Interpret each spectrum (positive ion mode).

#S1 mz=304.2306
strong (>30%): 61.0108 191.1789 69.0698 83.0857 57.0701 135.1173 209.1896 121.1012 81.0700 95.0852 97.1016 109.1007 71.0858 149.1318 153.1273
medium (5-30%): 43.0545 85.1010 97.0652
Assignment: Candidate ion formulas, none certain: C16H34NO2S+ (94% of fragment height). Top candidate: [M+H]+ of C16H33NO2S. Assuming C16H34NO2S+: main product ions: 209.1896 C14H25O+, 191.1789 C14H23+, 153.1273 C10H17O+, 149.1318 C11H17+, 135.1173 C10H15+, 121.1012 C9H13+, 109.1007 C8H13+, 97.1016 C7H13+, 97.0652 C6H9O+, 95.0852 C7H11+, 85.1010 C6H13+, 83.0857 C6H11+, 81.0700 C6H9+, 71.0858 C5H11+, 69.0698 C5H9+, 61.0108 C2H5S+, 57.0701 C4H9+, 43.0545 C3H7+. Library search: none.

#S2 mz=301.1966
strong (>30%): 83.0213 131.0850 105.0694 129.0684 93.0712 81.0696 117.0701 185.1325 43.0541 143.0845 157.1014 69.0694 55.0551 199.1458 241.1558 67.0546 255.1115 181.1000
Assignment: By mass alone: 157.1014 C12H13+, 131.0850 C10H11+, 117.0701 C9H9+, 105.0694 C8H9+, 81.0696 C6H9+, 69.0694 C5H9+, 67.0546 C5H7+, 43.0541 C3H7+. Formula: undetermined. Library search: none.

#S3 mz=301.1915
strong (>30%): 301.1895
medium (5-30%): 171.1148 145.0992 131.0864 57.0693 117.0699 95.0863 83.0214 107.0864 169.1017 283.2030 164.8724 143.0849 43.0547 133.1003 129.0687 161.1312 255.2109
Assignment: By mass alone: 143.0849 C11H11+, 117.0699 C9H9+, 57.0693 C4H9+, 43.0547 C3H7+. Formula: undetermined. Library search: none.

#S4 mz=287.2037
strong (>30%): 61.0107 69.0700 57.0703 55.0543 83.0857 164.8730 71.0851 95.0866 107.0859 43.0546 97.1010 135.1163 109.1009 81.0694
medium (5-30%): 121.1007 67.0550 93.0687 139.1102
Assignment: Candidate ion formulas, none certain: C16H31O2S+ (75% of fragment height). Assuming C16H31O2S+: main product ions: 135.1163 C10H15+, 121.1007 C9H13+, 109.1009 C8H13+, 107.0859 C8H11+, 97.1010 C7H13+, 83.0857 C6H11+, 81.0694 C6H9+, 71.0851 C5H11+, 69.0700 C5H9+, 67.0550 C5H7+, 61.0107 C2H5S+, 57.0703 C4H9+, 55.0543 C4H7+, 43.0546 C3H7+. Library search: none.

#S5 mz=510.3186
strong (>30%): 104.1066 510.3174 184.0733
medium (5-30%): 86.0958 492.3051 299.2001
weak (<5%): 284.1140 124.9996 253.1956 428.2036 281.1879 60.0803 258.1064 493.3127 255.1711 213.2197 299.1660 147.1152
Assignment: Tentatively the lipid LPC 16:1;O (C24H48NO8P, [M+H]+).
Peak assignments: 510.3174 C24H49NO8P+ precursor; 184.0733 C5H15NO4P+; 104.1066 C5H14NO+; 86.0958 C5H12N+

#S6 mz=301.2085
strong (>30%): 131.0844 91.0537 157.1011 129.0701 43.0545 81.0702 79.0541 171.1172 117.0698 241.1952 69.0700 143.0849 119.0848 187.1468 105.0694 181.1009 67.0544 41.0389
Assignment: By mass alone: 91.0537 C7H7+, 81.0702 C6H9+, 79.0541 C6H7+, 69.0700 C5H9+, 67.0544 C5H7+, 43.0545 C3H7+, 41.0389 C3H5+. Often a marker: 91.0537 (benzyl or tropylium); isomers are possible. Formula: undetermined. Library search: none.

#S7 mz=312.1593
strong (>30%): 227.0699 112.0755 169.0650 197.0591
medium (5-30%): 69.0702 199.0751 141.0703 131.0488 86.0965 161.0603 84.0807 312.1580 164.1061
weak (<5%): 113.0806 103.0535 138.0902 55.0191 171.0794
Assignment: Likely Piperettine, O=C(C=CC=CC=Cc1ccc2c(c1)OCO2)N1CCCCC1 (C19H21NO3, [M+H]+). Class: Benzodioxoles.
Possible structures for C19H21NO3 [M+H]+ (probability): Piperettine, O=C(C=CC=CC=Cc1ccc2c(c1)OCO2)N1CCCCC1, p=0.72; none of these, p=0.28
Peak assignments: 312.1580 C19H22NO3+ precursor; 227.0699 C14H11O3+ (C5H11N lost); 199.0751 C13H11O2+; 197.0591 C13H9O2+; 169.0650 C12H9O+; 164.1061 C10H14NO+; 161.0603 C10H9O2+; 141.0703 C11H9+; 131.0488 C9H7O+; 112.0755 C6H10NO+; 86.0965 C5H12N+; 84.0807 C5H10N+ tetrahydropyridinium (piperidine type); 69.0702 C5H9+

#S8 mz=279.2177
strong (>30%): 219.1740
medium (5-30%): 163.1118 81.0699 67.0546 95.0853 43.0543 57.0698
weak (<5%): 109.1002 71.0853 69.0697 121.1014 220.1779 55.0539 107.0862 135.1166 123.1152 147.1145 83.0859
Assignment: By mass alone: 67.0546 C5H7+, 57.0698 C4H9+, 43.0543 C3H7+. Formula: undetermined. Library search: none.

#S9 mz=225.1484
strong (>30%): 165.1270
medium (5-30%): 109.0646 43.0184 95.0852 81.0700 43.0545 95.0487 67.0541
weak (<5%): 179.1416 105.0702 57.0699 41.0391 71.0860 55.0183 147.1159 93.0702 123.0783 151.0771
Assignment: Tentatively 3-(3-methyl-5-pentylfuran-2-yl)propanoic acid, CCCCCc1cc(C)c(CCC(=O)O)o1 (C13H20O3, [M+H]+).
Possible structures for C13H20O3 [M+H]+ (probability): 3-(3-methyl-5-pentylfuran-2-yl)propanoic acid, CCCCCc1cc(C)c(CCC(=O)O)o1, p=0.53; 2-[(4E)-1-methyl-3-oxo-4-pentylidenecyclopentyl]acetic acid, CCCCC=C1CC(C)(CC(=O)O)CC1=O, p=0.06; 2-(4-methyl-2-oxo-3-pentylcyclopent-3-en-1-yl)acetic acid, CCCCCC1=C(C)CC(CC(=O)O)C1=O, p=0.05; (4-methyl-2-oxo-3-pentylcyclopent-3-en-1-yl) acetate, CCCCCC1=C(C)CC(OC(C)=O)C1=O, p=0.03; (3-oxo-2-pentylcyclopenten-1-yl)methyl acetate, CCCCCC1=C(COC(C)=O)CCC1=O, p=0.03; none of these, p=0.30
Peak assignments: 165.1270 C11H17O+ (C2H4O2 lost); 109.0646 C7H9O+; 95.0852 C7H11+; 95.0487 C6H7O+; 81.0700 C6H9+; 67.0541 C5H7+; 43.0545 C3H7+; 43.0184 C2H3O+

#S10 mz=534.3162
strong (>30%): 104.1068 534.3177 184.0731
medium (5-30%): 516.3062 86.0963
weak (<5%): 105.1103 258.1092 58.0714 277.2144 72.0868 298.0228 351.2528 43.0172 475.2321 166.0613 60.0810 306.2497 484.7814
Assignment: Probably PC 18:2, C26H48NO8P, as [M+H]+.
Peak assignments: 534.3177 C26H49NO8P+ precursor; 516.3062 C26H47NO7P+ (H2O lost); 184.0731 C5H15NO4P+; 104.1068 C5H14NO+; 86.0963 C5H12N+

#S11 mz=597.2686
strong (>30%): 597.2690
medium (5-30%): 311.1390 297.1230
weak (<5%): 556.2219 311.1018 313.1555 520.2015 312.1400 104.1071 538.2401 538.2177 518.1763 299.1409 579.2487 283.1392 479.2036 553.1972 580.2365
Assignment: By mass alone: 104.1071 C5H14NO+. Formula: undetermined. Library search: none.

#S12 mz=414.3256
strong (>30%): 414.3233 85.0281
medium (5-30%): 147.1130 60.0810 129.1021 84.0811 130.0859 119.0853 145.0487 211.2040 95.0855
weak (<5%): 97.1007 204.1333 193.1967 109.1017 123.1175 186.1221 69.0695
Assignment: By mass alone: 147.1130 C6H15N2O2+, 130.0859 C6H12NO2+, 129.1021 C6H13N2O+, 119.0853 C9H11+, 97.1007 C7H13+, 95.0855 C7H11+, 85.0281 C4H5O2+, 84.0811 C5H10N+, 69.0695 C5H9+, 60.0810 C3H10N+. Often a marker: 85.0281 (the acylcarnitine marker), 84.0811 (lysine or pipecolate immonium); isomers are possible. Formula: undetermined. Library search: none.

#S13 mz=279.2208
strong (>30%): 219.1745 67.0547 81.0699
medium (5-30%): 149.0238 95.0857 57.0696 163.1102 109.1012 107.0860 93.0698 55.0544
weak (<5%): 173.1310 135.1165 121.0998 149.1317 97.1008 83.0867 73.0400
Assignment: By mass alone: 57.0696 C4H9+, 55.0544 C4H7+. Formula: undetermined. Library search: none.

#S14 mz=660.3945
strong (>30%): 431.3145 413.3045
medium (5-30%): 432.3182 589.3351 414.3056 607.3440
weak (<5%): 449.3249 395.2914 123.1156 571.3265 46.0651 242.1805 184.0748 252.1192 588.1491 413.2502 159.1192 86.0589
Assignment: C33H58NO12+; most likely C33H54O12 as [M+NH4]+. No structure assigned. Class: Steroids and steroid derivatives.
Peak assignments: 589.3351 C33H49O9+ (H9NO3 lost); 449.3249 C27H45O5+; 431.3145 C27H43O4+

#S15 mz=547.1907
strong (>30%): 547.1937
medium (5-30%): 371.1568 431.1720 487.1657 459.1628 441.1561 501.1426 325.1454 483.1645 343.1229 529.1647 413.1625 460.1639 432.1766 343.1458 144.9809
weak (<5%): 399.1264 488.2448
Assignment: Formula: undetermined. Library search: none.

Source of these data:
Sample origin: Homo sapiens
Instrument: 6545 Q-TOF LC/MS
Dose: 20 uL injection
Title: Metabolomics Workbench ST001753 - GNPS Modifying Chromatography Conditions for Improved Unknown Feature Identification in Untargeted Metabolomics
